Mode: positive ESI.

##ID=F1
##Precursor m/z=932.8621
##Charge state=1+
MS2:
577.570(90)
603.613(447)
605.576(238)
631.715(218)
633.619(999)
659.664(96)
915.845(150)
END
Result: Ion formula probably C59H114NO6+. Observed at 29.5 min.

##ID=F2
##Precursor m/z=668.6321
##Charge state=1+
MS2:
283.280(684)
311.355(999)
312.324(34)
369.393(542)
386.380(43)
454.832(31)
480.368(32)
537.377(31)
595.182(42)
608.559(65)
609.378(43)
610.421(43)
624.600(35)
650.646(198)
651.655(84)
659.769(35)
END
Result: Ion formula C45H82NO2+; adduct and structure open. This scan alone may not settle the call. Observed at 29.5 min.

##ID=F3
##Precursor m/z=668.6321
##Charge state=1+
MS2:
153.829(47)
201.884(40)
271.705(38)
277.313(41)
283.262(934) "C18H35O2+"
311.294(999) "C20H39O2+"
377.911(44)
541.037(44)
668.622(204)
END
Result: Lipid CE 18:1 (C45H78O2, [M+NH4]+); chains and positions are not fixed. This scan alone may not settle the call. Observed at 29.5 min.

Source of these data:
Instrument: LTQ Velos ETD
Run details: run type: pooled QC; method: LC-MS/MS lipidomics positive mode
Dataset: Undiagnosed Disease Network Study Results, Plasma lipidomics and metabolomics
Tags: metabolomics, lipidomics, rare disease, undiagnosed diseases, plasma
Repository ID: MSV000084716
